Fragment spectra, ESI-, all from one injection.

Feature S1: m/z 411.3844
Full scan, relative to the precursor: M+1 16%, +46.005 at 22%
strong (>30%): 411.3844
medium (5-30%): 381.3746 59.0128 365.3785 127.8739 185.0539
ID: The ion is C26H51O3-. Retention time: 13.5 min. Collision energy 30.

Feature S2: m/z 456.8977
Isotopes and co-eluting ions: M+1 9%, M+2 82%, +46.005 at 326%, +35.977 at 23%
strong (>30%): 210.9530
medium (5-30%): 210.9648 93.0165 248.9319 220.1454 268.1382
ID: Likely inorganic or metal-containing ion. Retention time: 13.5 min. Collision energy 30.

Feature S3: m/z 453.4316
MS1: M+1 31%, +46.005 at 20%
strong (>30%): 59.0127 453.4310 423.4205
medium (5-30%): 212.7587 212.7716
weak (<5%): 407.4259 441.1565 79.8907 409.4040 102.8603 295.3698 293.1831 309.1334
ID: The ion is C29H57O3-. Retention time: 13.5 min. Collision energy 30.

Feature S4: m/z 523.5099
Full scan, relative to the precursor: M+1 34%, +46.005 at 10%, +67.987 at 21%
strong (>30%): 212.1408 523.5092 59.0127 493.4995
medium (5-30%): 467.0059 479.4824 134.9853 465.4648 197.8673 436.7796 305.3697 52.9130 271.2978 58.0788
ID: Tentative composition C34H67O3-. Retention time: 13.5 min. Collision energy 30.

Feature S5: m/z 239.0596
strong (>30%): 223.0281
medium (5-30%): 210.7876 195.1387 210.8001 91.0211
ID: Ranked ion formulas (unconfirmed): C8H15O6S- 0.54. Top candidate: [M-H]- of C8H16O6S. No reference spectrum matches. Retention time: 13.5 min. Collision energy 30.

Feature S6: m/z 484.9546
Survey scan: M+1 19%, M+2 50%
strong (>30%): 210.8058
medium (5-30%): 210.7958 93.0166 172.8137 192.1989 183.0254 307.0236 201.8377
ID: Likely inorganic or metal-containing ion. Retention time: 13.5 min. Collision energy 30.

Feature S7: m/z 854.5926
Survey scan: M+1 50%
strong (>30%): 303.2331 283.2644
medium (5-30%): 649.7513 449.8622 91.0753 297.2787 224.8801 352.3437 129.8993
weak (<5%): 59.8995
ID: Probably PC 38:4, C46H84NO8P, as [M+HCOO]-. Retention time: 13.5 min. Collision energy 30.
Assigned peaks: 91.0753 = C4H11O2-; 283.2644 = C18H35O2-; 297.2787 = C19H37O2-; 303.2331 = C20H31O2-

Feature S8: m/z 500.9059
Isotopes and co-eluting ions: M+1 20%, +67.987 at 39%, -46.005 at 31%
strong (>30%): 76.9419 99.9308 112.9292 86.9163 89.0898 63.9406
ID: Likely inorganic or metal-containing ion. Retention time: 13.5 min. Collision energy 30.

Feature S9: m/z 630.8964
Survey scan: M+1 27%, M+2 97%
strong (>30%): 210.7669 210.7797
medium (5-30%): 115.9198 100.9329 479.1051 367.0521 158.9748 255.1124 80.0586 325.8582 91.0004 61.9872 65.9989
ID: Likely inorganic or metal-containing ion. Retention time: 13.5 min. Collision energy 30.

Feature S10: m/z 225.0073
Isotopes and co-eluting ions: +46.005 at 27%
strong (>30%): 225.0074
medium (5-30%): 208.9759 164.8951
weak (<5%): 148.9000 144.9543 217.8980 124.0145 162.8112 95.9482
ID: Likely inorganic or metal-containing ion. Retention time: 13.5 min. Collision energy 30.

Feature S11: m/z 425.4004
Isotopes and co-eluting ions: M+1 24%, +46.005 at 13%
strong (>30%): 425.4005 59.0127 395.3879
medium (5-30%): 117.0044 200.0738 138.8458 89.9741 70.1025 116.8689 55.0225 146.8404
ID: Tentative composition C27H53O3-. Retention time: 13.6 min. Collision energy 30.

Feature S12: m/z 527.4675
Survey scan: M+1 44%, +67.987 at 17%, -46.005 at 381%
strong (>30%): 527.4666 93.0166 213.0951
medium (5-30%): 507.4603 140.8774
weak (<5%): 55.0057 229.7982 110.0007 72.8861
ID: Tentative composition C32H63O5-. This ion alone may not settle the call. Retention time: 13.6 min. Collision energy 30.

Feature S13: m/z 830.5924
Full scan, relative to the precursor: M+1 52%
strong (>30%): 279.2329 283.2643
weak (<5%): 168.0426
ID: Probably PC 36:2, C44H84NO8P, as [M+HCOO]-. Retention time: 13.6 min. Collision energy 30.
Assigned peaks: 279.2329 = C18H31O2-; 283.2643 = C18H35O2-

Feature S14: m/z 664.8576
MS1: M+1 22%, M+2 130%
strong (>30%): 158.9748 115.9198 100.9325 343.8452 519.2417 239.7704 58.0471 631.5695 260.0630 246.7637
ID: Likely inorganic or metal-containing ion. Retention time: 13.6 min. Collision energy 30.

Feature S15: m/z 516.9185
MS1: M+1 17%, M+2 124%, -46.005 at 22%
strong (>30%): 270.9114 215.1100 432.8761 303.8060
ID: Likely inorganic or metal-containing ion. Retention time: 13.6 min. Collision energy 30.

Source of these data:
Mass spectrometer: Thermo Q Exactive HF-X Orbitrap
Run type: pooled QC
Method: reversed phase C30, polarity switching
Sample metadata: sample source: Plasma VLDL Fraction; material: Blood (plasma); chromatography: Reversed phase; Thermo Accucore C30 (150 x 2.1 mm, 2.6 µm); sec fraction: QC Pool
Title: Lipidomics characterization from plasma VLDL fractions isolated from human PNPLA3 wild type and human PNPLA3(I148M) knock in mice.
